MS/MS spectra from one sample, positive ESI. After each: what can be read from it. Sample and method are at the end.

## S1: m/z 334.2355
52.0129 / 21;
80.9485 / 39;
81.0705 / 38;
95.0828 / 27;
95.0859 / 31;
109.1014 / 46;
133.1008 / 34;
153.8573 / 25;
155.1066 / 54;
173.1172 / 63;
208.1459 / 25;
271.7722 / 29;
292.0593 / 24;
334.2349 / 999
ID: Ion formula probably C18H33NNaO3+. A better scan would help confirm this. Retention time: 274 s.

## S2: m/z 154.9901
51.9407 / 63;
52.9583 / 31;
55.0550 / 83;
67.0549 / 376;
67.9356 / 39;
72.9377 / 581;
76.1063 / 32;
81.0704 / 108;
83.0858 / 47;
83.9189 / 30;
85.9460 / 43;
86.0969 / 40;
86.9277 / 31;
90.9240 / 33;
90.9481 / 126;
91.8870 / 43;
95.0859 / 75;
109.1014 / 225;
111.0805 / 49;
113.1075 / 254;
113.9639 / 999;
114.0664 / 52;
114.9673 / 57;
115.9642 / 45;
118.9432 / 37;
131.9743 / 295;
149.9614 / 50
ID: Probably not a sample metabolite as such: iron adduct ion, FeC4H7N2O+. Retention time: 275 s.

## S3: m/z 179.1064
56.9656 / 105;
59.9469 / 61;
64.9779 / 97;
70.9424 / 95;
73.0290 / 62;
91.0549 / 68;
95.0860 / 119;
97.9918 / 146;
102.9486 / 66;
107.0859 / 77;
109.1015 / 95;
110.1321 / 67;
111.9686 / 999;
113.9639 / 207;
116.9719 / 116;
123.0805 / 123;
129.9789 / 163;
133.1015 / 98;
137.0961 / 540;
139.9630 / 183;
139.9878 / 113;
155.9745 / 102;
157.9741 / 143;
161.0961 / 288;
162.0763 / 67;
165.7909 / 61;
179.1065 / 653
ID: Losses from the precursor: H2O to 161.0961, C2H2O to 137.0961. Likely formula C11H14O2 ([M+H]+, ion C11H15O2+). Some main peaks are unassigned, so the spectrum may be mixed. Retention time: 276 s.

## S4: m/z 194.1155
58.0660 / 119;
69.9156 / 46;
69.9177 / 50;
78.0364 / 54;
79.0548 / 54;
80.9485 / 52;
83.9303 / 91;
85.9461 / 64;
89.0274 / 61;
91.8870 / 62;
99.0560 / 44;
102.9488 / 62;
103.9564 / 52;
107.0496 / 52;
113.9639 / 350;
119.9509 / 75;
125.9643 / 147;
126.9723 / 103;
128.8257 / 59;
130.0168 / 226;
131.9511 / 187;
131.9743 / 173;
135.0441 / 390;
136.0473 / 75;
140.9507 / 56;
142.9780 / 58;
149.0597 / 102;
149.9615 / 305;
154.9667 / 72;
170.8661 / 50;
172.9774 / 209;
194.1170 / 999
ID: Reads as inorganic or metal-containing ion. A better scan would help confirm this. Retention time: 278 s.

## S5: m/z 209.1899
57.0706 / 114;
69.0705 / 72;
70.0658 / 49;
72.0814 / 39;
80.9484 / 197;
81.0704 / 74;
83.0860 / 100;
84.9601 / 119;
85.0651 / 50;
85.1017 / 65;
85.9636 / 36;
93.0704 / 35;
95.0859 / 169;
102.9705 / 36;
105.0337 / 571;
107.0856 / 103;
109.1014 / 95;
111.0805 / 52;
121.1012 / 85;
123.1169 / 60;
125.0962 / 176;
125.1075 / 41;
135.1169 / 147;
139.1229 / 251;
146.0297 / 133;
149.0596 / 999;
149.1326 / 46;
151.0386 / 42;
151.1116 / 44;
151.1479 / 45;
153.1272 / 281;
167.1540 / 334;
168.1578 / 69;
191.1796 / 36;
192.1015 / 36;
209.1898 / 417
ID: Losses from the precursor: C4H8 to 153.1272. Ion formula C14H25O+; adduct and structure open. Retention time: 278 s.

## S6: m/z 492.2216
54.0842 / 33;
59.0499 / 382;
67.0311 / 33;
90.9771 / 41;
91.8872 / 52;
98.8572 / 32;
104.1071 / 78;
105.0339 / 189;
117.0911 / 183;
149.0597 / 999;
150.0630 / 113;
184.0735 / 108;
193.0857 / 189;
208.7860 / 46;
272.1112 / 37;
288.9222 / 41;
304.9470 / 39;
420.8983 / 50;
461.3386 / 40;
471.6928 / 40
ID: Likely formula C25H30O9 ([M+NH4]+, ion C25H34NO9+). A better scan would help confirm this. Retention time: 281 s.

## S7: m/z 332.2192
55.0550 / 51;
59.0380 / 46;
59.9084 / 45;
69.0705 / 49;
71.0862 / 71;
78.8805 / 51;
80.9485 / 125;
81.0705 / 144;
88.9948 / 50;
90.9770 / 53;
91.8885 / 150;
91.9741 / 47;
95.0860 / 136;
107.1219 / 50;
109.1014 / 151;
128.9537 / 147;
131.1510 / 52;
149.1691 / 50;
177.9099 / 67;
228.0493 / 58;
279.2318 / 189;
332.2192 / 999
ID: Ion formula probably C18H31NNaO3+. A better scan would help confirm this. Retention time: 281 s.

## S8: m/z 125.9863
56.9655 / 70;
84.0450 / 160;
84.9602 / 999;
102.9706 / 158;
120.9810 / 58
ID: Probably not a sample metabolite as such: calcium adduct ion, CaC3H4NO2+. Retention time: 282 s.

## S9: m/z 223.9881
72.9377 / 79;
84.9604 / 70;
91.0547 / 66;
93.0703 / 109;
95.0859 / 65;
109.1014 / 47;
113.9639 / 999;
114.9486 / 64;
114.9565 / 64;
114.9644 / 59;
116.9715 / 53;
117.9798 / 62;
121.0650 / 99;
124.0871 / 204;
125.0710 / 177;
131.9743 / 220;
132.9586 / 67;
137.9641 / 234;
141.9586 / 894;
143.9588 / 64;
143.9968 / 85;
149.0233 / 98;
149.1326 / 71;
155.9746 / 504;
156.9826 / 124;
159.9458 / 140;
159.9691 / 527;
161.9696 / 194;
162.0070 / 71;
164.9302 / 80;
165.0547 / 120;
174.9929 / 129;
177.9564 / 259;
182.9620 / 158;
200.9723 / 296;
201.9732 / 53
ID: Reads as inorganic or metal-containing ion. Retention time: 282 s.

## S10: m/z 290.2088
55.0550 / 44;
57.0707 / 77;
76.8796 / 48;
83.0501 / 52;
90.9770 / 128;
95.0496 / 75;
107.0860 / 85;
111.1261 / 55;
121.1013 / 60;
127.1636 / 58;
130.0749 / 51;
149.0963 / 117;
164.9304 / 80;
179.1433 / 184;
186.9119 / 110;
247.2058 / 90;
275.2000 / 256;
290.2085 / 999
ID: Ion formula probably C16H29NNaO2+. A better scan would help confirm this. Retention time: 284 s.

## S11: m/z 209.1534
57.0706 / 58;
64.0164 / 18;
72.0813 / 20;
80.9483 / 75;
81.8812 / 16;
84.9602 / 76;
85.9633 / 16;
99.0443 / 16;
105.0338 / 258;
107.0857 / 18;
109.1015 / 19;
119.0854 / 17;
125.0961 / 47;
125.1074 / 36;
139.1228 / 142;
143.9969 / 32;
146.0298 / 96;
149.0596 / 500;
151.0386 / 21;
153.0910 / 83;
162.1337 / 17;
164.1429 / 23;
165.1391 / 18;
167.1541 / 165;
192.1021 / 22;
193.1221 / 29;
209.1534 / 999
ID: Losses from the precursor: C4H8 to 153.0910. Ion formula probably C13H21O2+. A better scan would help confirm this. Retention time: 284 s.

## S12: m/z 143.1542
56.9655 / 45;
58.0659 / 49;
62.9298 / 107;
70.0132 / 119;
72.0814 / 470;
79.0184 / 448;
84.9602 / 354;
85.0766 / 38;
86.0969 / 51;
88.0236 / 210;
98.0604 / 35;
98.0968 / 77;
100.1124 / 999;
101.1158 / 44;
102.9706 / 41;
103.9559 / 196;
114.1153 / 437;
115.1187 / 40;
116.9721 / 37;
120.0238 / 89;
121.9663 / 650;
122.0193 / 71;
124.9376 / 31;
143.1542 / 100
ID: Likely formula C8H18N2 ([M+H]+, ion C8H19N2+). Some main peaks are unassigned, so the spectrum may be mixed. Retention time: 285 s.

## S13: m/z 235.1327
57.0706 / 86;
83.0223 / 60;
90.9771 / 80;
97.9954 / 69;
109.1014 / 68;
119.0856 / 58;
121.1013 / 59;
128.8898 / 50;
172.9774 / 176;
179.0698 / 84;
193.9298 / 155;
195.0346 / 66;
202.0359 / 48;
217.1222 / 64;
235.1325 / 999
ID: Losses from the precursor: H2O to 217.1222, C4H8 to 179.0698. Ion formula probably C14H19O3+. Retention time: 285 s.

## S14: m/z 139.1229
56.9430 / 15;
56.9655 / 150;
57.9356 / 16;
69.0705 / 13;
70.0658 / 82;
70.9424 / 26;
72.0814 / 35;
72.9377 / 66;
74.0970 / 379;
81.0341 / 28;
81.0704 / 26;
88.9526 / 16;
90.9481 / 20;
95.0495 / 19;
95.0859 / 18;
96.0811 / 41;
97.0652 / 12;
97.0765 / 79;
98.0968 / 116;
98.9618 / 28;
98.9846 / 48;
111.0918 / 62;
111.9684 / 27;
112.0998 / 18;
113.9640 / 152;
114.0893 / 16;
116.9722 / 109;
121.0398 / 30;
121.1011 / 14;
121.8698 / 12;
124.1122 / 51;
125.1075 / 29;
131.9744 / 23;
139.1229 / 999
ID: Losses from the precursor: C2H4 to 111.0918, C3H6 to 97.0765. Ion formula probably C8H15N2+. The call may need more than this one scan. Retention time: 287 s.

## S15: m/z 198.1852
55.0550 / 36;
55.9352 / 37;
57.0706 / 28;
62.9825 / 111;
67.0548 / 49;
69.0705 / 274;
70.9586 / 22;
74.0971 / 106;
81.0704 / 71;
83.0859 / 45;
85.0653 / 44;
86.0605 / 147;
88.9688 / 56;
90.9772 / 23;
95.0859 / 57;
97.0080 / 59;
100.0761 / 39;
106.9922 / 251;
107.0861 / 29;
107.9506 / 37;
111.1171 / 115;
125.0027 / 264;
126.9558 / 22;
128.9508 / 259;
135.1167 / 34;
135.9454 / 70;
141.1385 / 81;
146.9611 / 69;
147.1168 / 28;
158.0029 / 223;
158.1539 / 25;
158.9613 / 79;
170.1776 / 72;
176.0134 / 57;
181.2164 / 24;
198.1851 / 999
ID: Reads as inorganic or metal-containing ion. A better scan would help confirm this. Retention time: 287 s.

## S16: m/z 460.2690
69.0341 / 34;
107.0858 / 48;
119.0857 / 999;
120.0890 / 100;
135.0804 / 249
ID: Low-mass fragments fit 135.0804 C9H11O+, 119.0857 C9H11+. Formula candidates: C26H38NO6+ (score 0.84, explains 77%). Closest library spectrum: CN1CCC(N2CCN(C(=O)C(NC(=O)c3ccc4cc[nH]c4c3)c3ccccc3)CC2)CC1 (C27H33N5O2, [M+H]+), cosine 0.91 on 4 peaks; too weak to name it. Retention time: 288 s.

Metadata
Organism or sample type: Homo sapiens
Mass spectrometer: Q Exactive
Study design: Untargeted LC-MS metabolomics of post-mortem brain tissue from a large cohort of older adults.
Material: brain tissue
Data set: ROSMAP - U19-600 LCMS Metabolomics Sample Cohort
Keywords: brain
